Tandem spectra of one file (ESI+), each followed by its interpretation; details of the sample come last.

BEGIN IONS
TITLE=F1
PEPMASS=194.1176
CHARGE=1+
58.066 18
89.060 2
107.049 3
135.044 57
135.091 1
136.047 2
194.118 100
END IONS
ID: Ion C11H16NO2+, likely [M]+ of C11H16NO2; structure open. (p = 0.88). tR 5.4 min.
Ranked candidates for C11H16NO2 [M]+: (4-carboxyphenyl)methyl-trimethylazanium, C[N+](C)(C)Cc1ccc(C(=O)O)cc1 57% | (3-carboxyphenyl)methyl-trimethylazanium, C[N+](C)(C)Cc1cccc(C(=O)O)c1 6% | not listed 37%
Assigned peaks: 58.066: C3H8N+ loss of C8H8O2 | 107.049: C7H7O+ loss of C4H9NO | 135.044: C8H7O2+ loss of C3H9N | 194.118: C11H16NO2+ precursor

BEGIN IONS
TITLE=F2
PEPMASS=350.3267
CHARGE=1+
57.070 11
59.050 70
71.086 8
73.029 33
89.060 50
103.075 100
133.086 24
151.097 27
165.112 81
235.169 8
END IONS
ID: Tentatively 1-[2-[2-(2-methoxyethoxy)ethoxy]ethoxy]dodecane, CCCCCCCCCCCCOCCOCCOCCOC or a related isomer (C19H40O4, [M+NH4]+). (p = 0.63). tR 5.4 min.
Ranked candidates for C19H40O4 [M+NH4]+: 1-[2-[2-(2-methoxyethoxy)ethoxy]ethoxy]dodecane, CCCCCCCCCCCCOCCOCCOCCOC 63% | not listed 37%
Assigned peaks: 57.070: C4H9+ | 59.050: C3H7O+ | 71.086: C5H11+ | 73.029: C3H5O2+ | 103.075: C5H11O2+ | 151.097: C6H15O4+ loss of C13H29N | 165.112: C7H17O4+ loss of C12H27N

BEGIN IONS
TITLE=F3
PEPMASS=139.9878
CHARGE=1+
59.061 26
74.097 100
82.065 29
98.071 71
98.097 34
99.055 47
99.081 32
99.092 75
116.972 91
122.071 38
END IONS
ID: Likely inorganic or metal-containing ion. A better scan would help confirm this. (p = 0.78). tR 5.5 min.

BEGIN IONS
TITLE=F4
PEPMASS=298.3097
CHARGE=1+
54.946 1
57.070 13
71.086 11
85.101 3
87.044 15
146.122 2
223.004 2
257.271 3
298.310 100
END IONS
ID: Tentative composition C19H40NO+. A better scan would help confirm this. (p = 0.84). tR 6.0 min.
Ranked candidates for C19H39NO [M+H]+: Tridemorph, CCCCCCCCCCCCCN1CC(C)OC(C)C1 21% | N-octadecylformamide, CCCCCCCCCCCCCCCCCCNC=O 4% | nonadecanamide, CCCCCCCCCCCCCCCCCCC(N)=O 3% | not listed 72%
Assigned peaks: 57.070: C4H9+ | 71.086: C5H11+ | 85.101: C6H13+ | 298.310: C19H40NO+ precursor

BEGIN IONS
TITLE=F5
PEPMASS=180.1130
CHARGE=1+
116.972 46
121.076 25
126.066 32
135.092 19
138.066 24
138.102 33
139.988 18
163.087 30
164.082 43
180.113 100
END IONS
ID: Tentative composition C9H14N3O+. (p = 0.81). tR 6.0 min.
Assigned peaks: 121.076: C7H9N2+ loss of C2H5NO | 126.066: C5H8N3O+ loss of C4H6 | 135.092: C8H11N2+ loss of CH3NO | 138.066: C6H8N3O+ loss of C3H6 | 138.102: C7H12N3+ loss of C2H2O | 163.087: C9H11N2O+ loss of NH3 | 164.082: C8H10N3O+ loss of CH4 | 180.113: C9H14N3O+ precursor

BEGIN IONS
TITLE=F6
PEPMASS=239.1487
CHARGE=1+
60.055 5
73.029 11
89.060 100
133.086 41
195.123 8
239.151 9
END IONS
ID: Tentatively pentaethylene glycol, OCCOCCOCCOCCOCCO (C10H22O6, [M+H]+). (p = 0.68). tR 5.9 min.
Ranked candidates for C10H22O6 [M+H]+: pentaethylene glycol, OCCOCCOCCOCCOCCO 68% | not listed 32%
Assigned peaks: 73.029: C3H5O2+ loss of C7H18O4 | 89.060: C4H9O2+ loss of C6H14O4 | 133.086: C6H13O3+ loss of C4H10O3 | 195.123: C8H19O5+ loss of C2H4O | 239.151: C10H23O6+ precursor

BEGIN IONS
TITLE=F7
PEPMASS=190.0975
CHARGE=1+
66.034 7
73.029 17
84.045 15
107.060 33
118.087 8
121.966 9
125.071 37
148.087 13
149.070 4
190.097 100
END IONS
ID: Ion C10H12N3O+, likely [M+H]+ of C10H11N3O; structure open. (p = 0.72). tR 5.8 min.
Ranked candidates for C10H11N3O [M+H]+: Cc1cc(C)n2c(=O)cc(C)nc2n1 (in silico) 12% | not listed 88%
Assigned peaks: 66.034: C4H4N+ loss of C6H8N2O | 84.045: C4H6NO+ loss of C6H6N2 | 107.060: C6H7N2+ loss of C4H5NO | 125.071: C6H9N2O+ loss of C4H3N | 148.087: C8H10N3+ loss of C2H2O | 149.070: C8H9N2O+ loss of C2H3N | 190.097: C10H12N3O+ precursor

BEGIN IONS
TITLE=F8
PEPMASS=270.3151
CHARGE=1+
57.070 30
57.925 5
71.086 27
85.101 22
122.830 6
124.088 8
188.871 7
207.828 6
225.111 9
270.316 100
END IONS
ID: The ion is C18H40N+. A better scan would help confirm this. (p = 0.95). tR 5.7 min.
Assigned peaks: 57.070: C4H9+ | 71.086: C5H11+ loss of C13H29N | 85.101: C6H13+ loss of C12H27N | 270.316: C18H40N+ precursor

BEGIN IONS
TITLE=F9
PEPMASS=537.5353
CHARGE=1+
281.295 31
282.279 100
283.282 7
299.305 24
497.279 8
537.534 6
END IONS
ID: Tentatively N-[2-(hexadecanoylamino)ethyl]hexadecanamide, CCCCCCCCCCCCCCCC(=O)NCCNC(=O)CCCCCCCCCCCCCCC or a related isomer (C34H68N2O2, [M+H]+). Class: Fatty Acyls. (p = 0.68). tR 5.4 min.
Ranked candidates for C34H68N2O2 [M+H]+: N-[2-(hexadecanoylamino)ethyl]hexadecanamide, CCCCCCCCCCCCCCCC(=O)NCCNC(=O)CCCCCCCCCCCCCCC 68% | not listed 32%
Assigned peaks: 281.295: C18H37N2+ | 282.279: C18H36NO+ | 299.305: C18H39N2O+ | 537.534: C34H69N2O2+ precursor

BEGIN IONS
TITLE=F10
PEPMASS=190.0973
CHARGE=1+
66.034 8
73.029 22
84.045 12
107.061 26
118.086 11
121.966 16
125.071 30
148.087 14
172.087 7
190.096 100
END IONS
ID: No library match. No formula scored well. Precursor loses H2O to 172.087, C2H2O to 148.087. Low-mass fragments fit 148.087 C8H10N3+, 125.071 C6H9N2O+, 107.061 C6H7N2+, 84.045 C4H6NO+, 66.034 C4H4N+. Possible markers: 84.045 (glutamate or glutamine fragment). tR 5.5 min.

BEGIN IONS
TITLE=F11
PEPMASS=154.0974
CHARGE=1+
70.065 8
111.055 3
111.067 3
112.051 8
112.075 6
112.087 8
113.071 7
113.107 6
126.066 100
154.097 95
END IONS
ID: Ion C7H12N3O+, likely [M+H]+ of C7H11N3O; structure open. (p = 0.84). tR 6.0 min.
Ranked candidates for C7H11N3O [M+H]+: N-Acetylhistamine, CC(=O)NCCc1c[nH]cn1 22% | not listed 78%
Assigned peaks: 70.065: C4H8N+ loss of C3H4N2O | 112.051: C4H6N3O+ loss of C3H6 | 112.075: C6H10NO+ loss of CH2N2 | 112.087: C5H10N3+ loss of C2H2O | 113.071: C5H9N2O+ loss of C2H3N | 126.066: C5H8N3O+ loss of C2H4 | 154.097: C7H12N3O+ precursor

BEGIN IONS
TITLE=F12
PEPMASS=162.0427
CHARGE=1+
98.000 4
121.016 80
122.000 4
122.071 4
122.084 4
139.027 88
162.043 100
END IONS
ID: Probably not a sample metabolite as such: calcium adduct ion, CaC2H10N4O2+. (p = 0.67). tR 5.8 min.

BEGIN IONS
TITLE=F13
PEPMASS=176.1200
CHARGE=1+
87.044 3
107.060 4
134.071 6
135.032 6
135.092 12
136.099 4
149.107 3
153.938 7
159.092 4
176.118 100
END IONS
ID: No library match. No formula scored well. Low-mass fragments fit 159.092 C10H11N2+, 149.107 C9H13N2+, 135.092 C8H11N2+, 134.071 C7H8N3+, 107.060 C6H7N2+. Possible markers: 159.092 (tryptophan immonium). tR 5.9 min.

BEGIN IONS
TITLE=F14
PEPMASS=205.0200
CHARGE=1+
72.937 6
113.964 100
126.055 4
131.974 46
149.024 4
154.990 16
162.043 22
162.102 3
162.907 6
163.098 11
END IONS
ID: Likely inorganic or metal-containing ion. (p = 0.80). tR 5.4 min.

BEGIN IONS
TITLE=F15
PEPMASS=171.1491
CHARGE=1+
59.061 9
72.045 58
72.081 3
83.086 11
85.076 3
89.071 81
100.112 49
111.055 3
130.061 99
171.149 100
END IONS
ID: Ion C9H19N2O+, likely [M+H]+ of C9H18N2O; structure open. (p = 0.93). tR 5.5 min.
Assigned peaks: 59.061: C2H7N2+ loss of C7H12O | 72.045: C3H6NO+ loss of C6H13N | 83.086: C6H11+ loss of C3H8N2O | 89.071: C3H9N2O+ loss of C6H10 | 100.112: C6H14N+ loss of C3H5NO | 171.149: C9H19N2O+ precursor

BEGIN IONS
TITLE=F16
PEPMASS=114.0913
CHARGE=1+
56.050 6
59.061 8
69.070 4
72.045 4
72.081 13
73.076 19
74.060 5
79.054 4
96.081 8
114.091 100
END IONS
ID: Ion C6H12NO+, likely [M+H]+ of C6H11NO; structure open. (p = 0.77). tR 6.0 min.
Ranked candidates for C6H11NO [M+H]+: Caprolactam, OC1=NCCCCC1 22% | 3-iminohexan-2-one, CCCC(=N)C(C)=O 7% | 4-iminohexan-2-one, CCC(=N)CC(C)=O 4% | not listed 67%
Assigned peaks: 56.050: C3H6N+ loss of C3H6O | 69.070: C5H9+ loss of CH3NO | 72.045: C3H6NO+ loss of C3H6 | 72.081: C4H10N+ loss of C2H2O | 74.060: C3H8NO+ loss of C3H4 | 79.054: C6H7+ loss of H2O + NH3 | 96.081: C6H10N+ loss of H2O | 114.091: C6H12NO+ precursor

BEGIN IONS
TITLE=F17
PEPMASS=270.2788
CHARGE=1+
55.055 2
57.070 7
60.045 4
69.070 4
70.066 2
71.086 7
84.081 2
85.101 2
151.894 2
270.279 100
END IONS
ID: Ion C17H36NO+, likely [M+H]+ of C17H35NO; structure open. (p = 0.87). tR 5.9 min.
Ranked candidates for C17H35NO [M+H]+: 1-aminoheptadec-1-en-2-ol, CCCCCCCCCCCCCCCC(O)=CN 16% | N-heptadecylidenehydroxylamine, CCCCCCCCCCCCCCCCC=NO 6% | not listed 78%
Assigned peaks: 55.055: C4H7+ | 57.070: C4H9+ | 60.045: C2H6NO+ | 69.070: C5H9+ | 70.066: C4H8N+ | 71.086: C5H11+ loss of C12H25NO | 84.081: C5H10N+ loss of C12H26O | 85.101: C6H13+ loss of C11H23NO | 270.279: C17H36NO+ precursor

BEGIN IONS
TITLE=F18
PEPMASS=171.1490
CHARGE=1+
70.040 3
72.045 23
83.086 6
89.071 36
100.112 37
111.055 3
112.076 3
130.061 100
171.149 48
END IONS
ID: Ion C9H19N2O+, likely [M+H]+ of C9H18N2O; structure open. tR 6.0 min.

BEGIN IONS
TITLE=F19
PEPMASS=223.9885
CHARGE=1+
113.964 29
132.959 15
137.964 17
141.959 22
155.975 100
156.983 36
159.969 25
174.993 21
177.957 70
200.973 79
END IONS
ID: Likely inorganic or metal-containing ion. (p = 0.80). tR 5.7 min.

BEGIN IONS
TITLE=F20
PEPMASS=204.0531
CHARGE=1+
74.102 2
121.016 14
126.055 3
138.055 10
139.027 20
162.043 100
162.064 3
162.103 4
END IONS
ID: Ion C8H11KN3O+, likely [M+K]+ of C8H11N3O; structure open. This ion alone may not settle the call. (p = 0.79). tR 6.1 min.
Assigned peaks: 121.016: C4H6KN2+ loss of C4H5NO | 139.027: C4H8KN2O+ loss of C4H3N | 162.043: C6H9KN3+ loss of C2H2O

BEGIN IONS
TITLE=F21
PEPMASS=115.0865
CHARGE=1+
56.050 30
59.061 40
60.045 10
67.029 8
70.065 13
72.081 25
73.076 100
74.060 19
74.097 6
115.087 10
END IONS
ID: Ion C5H11N2O+, likely [M+H]+ of C5H10N2O; structure open. (p = 0.89). tR 5.6 min.
Ranked candidates for C5H10N2O [M+H]+: N-(1-aminopropylidene)acetamide, CCC(N)=NC(C)=O 6% | N-ethanimidoyl-N-methylacetamide, CC(=N)N(C)C(C)=O 5% | not listed 89%
Assigned peaks: 56.050: C3H6N+ loss of C2H5NO | 59.061: C2H7N2+ loss of C3H4O | 60.045: C2H6NO+ loss of C3H5N | 67.029: C3H3N2+ loss of C2H8O | 70.065: C4H8N+ loss of CH3NO | 72.081: C4H10N+ loss of HNCO | 73.076: C3H9N2+ loss of C2H2O | 74.060: C3H8NO+ loss of C2H3N | 115.087: C5H11N2O+ precursor

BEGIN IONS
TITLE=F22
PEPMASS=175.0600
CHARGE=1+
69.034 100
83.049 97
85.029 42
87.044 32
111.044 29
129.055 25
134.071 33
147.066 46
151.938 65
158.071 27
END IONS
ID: Ion C7H11O5+, likely [M+H]+ of C7H10O5; structure open. (p = 0.72). tR 5.8 min.
Ranked candidates: O=COC1COC2C(O)COC12 as [M+H]+ 41% | [2-(3,4-dihydroxyoxolan-2-yl)-2-hydroxyethyl] formate, O=COCC(O)C1OCC(O)C1O as [M+H-H2O]+ 6% | 3,5,10,11-tetraoxatricyclo[6.2.1.02,6]undecan-7-ol, OC1C2COC(O2)C2OCOC12 as [M+H]+ 6% | not listed 47%
Assigned peaks: 69.034: C4H5O+ loss of C3H6O4 | 83.049: C5H7O+ loss of C2H4O4 | 85.029: C4H5O2+ loss of C3H6O3 | 87.044: C4H7O2+ loss of C3H4O3 | 111.044: C6H7O2+ loss of CH2O2 + H2O | 129.055: C6H9O3+ loss of CH2O2 | 147.066: C6H11O4+ loss of CO

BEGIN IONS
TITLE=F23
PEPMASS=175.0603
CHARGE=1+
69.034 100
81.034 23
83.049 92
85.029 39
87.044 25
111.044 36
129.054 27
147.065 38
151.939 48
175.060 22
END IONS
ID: Ion C7H11O5+, likely [M+H]+ of C7H10O5; structure open. (p = 0.73). tR 5.4 min.
Ranked candidates: O=COC1COC2C(O)COC12 as [M+H]+ 41% | [2-(3,4-dihydroxyoxolan-2-yl)-2-hydroxyethyl] formate, O=COCC(O)C1OCC(O)C1O as [M+H-H2O]+ 6% | 3,5,10,11-tetraoxatricyclo[6.2.1.02,6]undecan-7-ol, OC1C2COC(O2)C2OCOC12 as [M+H]+ 6% | not listed 47%
Assigned peaks: 69.034: C4H5O+ loss of C3H6O4 | 81.034: C5H5O+ loss of C2H6O4 | 83.049: C5H7O+ loss of C2H4O4 | 85.029: C4H5O2+ loss of C3H6O3 | 87.044: C4H7O2+ loss of C3H4O3 | 111.044: C6H7O2+ loss of CH2O2 + H2O | 129.054: C6H9O3+ loss of CH2O2 | 147.065: C6H11O4+ loss of CO | 175.060: C7H11O5+ precursor

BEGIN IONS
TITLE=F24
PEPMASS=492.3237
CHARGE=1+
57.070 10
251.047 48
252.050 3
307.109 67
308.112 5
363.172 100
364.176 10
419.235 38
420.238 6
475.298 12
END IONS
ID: Tentatively bis(2,4-ditert-butylphenyl) hydrogen phosphate, CC(C)(C)c1ccc(OP(=O)(O)Oc2ccc(C(C)(C)C)cc2C(C)(C)C)c(C(C)(C)C)c1 (C28H43O4P, [M+NH4]+). Class: Organic phosphoric acids and derivatives. (p = 0.64). tR 5.4 min.
Ranked candidates for C28H43O4P [M+NH4]+: bis(2,4-ditert-butylphenyl) hydrogen phosphate, CC(C)(C)c1ccc(OP(=O)(O)Oc2ccc(C(C)(C)C)cc2C(C)(C)C)c(C(C)(C)C)c1 64% | bis(2,6-ditert-butylphenyl) hydrogen phosphate, CC(C)(C)c1cccc(C(C)(C)C)c1OP(=O)(O)Oc1c(C(C)(C)C)cccc1C(C)(C)C 4% | bis(3,5-ditert-butylphenyl) hydrogen phosphate, CC(C)(C)c1cc(OP(=O)(O)Oc2cc(C(C)(C)C)cc(C(C)(C)C)c2)cc(C(C)(C)C)c1 3% | not listed 29%
Assigned peaks: 57.070: C4H9+ | 251.047: C12H12O4P+ | 307.109: C16H20O4P+ loss of C12H27N | 363.172: C20H28O4P+ loss of C8H19N | 419.235: C24H36O4P+ loss of C4H11N | 475.298: C28H44O4P+ loss of NH3

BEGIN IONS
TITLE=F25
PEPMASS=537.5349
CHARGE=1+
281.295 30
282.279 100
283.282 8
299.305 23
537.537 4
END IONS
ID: Tentatively N-[2-(hexadecanoylamino)ethyl]hexadecanamide, CCCCCCCCCCCCCCCC(=O)NCCNC(=O)CCCCCCCCCCCCCCC or a related isomer (C34H68N2O2, [M+H]+). Class: Fatty Acyls. (p = 0.68). tR 5.8 min.
Ranked candidates for C34H68N2O2 [M+H]+: N-[2-(hexadecanoylamino)ethyl]hexadecanamide, CCCCCCCCCCCCCCCC(=O)NCCNC(=O)CCCCCCCCCCCCCCC 68% | not listed 32%
Assigned peaks: 281.295: C18H37N2+ | 282.279: C18H36NO+ | 299.305: C18H39N2O+ | 537.537: C34H69N2O2+ precursor

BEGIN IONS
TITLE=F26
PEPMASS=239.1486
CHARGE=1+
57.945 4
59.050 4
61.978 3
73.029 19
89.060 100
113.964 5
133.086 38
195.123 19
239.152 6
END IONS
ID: Likely pentaethylene glycol, OCCOCCOCCOCCOCCO (C10H22O6, [M+H]+). (p = 0.86). tR 5.7 min.
Ranked candidates for C10H22O6 [M+H]+: pentaethylene glycol, OCCOCCOCCOCCOCCO 86% | not listed 14%
Assigned peaks: 59.050: C3H7O+ loss of C7H16O5 | 73.029: C3H5O2+ loss of C7H18O4 | 89.060: C4H9O2+ loss of C6H14O4 | 133.086: C6H13O3+ loss of C4H10O3 | 195.123: C8H19O5+ loss of C2H4O | 239.152: C10H23O6+ precursor

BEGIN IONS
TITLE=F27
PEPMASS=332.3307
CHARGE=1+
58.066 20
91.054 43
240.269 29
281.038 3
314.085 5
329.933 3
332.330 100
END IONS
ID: [M]+ of C23H42N; probably Benzyl-dimethyl-tetradecylammonium, CCCCCCCCCCCCCC[N+](C)(C)Cc1ccccc1 or a near isomer. Class: Benzene and substituted derivatives. (p = 0.85). tR 5.5 min.
Ranked candidates for C23H42N [M]+: Benzyl-dimethyl-tetradecylammonium, CCCCCCCCCCCCCC[N+](C)(C)Cc1ccccc1 85% | not listed 15%
Assigned peaks: 58.066: C3H8N+ | 91.054: C7H7+ | 240.269: C16H34N+ loss of C7H8 | 332.330: C23H42N+ precursor

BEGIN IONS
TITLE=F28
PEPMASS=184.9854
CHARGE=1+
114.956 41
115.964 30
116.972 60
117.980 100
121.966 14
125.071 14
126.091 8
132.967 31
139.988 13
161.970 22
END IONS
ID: Likely inorganic or metal-containing ion. (p = 0.80). tR 6.0 min.

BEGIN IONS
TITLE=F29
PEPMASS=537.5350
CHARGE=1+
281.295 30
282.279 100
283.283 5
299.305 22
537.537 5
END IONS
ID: Tentatively N-[2-(hexadecanoylamino)ethyl]hexadecanamide, CCCCCCCCCCCCCCCC(=O)NCCNC(=O)CCCCCCCCCCCCCCC or a related isomer (C34H68N2O2, [M+H]+). (p = 0.68). tR 6.0 min.
Ranked candidates for C34H68N2O2 [M+H]+: N-[2-(hexadecanoylamino)ethyl]hexadecanamide, CCCCCCCCCCCCCCCC(=O)NCCNC(=O)CCCCCCCCCCCCCCC 68% | not listed 32%
Assigned peaks: 281.295: C18H37N2+ | 282.279: C18H36NO+ | 299.305: C18H39N2O+ | 537.537: C34H69N2O2+ precursor

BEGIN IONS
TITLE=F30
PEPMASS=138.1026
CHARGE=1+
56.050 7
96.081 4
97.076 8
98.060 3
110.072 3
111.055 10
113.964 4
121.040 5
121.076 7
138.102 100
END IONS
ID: The ion is C7H12N3+. (p = 1.00). tR 5.8 min.
Assigned peaks: 56.050: C3H6N+ loss of C4H6N2 | 96.081: C6H10N+ loss of CH2N2 | 97.076: C5H9N2+ loss of C2H3N | 110.072: C5H8N3+ loss of C2H4 | 121.076: C7H9N2+ loss of NH3 | 138.102: C7H12N3+ precursor

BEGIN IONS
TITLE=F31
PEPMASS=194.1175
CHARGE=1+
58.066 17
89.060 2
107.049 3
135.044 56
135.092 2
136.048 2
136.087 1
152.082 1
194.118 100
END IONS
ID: Ion C11H16NO2+, likely [M]+ of C11H16NO2; structure open. (p = 0.88). tR 5.6 min.
Ranked candidates for C11H16NO2 [M]+: (4-carboxyphenyl)methyl-trimethylazanium, C[N+](C)(C)Cc1ccc(C(=O)O)cc1 57% | (3-carboxyphenyl)methyl-trimethylazanium, C[N+](C)(C)Cc1cccc(C(=O)O)c1 6% | not listed 37%
Assigned peaks: 58.066: C3H8N+ loss of C8H8O2 | 107.049: C7H7O+ loss of C4H9NO | 135.044: C8H7O2+ loss of C3H9N | 194.118: C11H16NO2+ precursor

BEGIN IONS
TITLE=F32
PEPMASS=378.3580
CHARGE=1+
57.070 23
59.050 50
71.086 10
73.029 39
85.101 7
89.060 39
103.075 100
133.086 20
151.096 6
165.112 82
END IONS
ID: Tentatively 1-[2-[2-(2-methoxyethoxy)ethoxy]ethoxy]tetradecane, CCCCCCCCCCCCCCOCCOCCOCCOC or a related isomer (C21H44O4, [M+NH4]+). (p = 0.63). tR 5.9 min.
Ranked candidates for C21H44O4 [M+NH4]+: 1-[2-[2-(2-methoxyethoxy)ethoxy]ethoxy]tetradecane, CCCCCCCCCCCCCCOCCOCCOCCOC 63% | not listed 37%
Assigned peaks: 57.070: C4H9+ | 59.050: C3H7O+ | 71.086: C5H11+ | 73.029: C3H5O2+ | 85.101: C6H13+ | 103.075: C5H11O2+ | 151.096: C6H15O4+ | 165.112: C7H17O4+

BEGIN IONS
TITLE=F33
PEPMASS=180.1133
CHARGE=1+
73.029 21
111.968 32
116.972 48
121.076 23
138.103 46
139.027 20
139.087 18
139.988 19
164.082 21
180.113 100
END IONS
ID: Tentative composition C9H14N3O+. A better scan would help confirm this. tR 5.7 min.

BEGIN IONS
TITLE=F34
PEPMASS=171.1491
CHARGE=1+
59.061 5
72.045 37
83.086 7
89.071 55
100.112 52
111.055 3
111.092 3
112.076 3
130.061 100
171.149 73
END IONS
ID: Ion C9H19N2O+, likely [M+H]+ of C9H18N2O; structure open. (p = 0.92). tR 5.6 min.
Assigned peaks: 59.061: C2H7N2+ loss of C7H12O | 72.045: C3H6NO+ loss of C6H13N | 83.086: C6H11+ loss of C3H8N2O | 89.071: C3H9N2O+ loss of C6H10 | 100.112: C6H14N+ loss of C3H5NO | 171.149: C9H19N2O+ precursor

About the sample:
Source given for the study: environmental samples
MS platform: Q Exactive
Preparation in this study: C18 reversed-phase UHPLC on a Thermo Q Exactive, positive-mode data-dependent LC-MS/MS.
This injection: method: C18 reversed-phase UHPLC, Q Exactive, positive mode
Project: EMP 500 Metabolomics
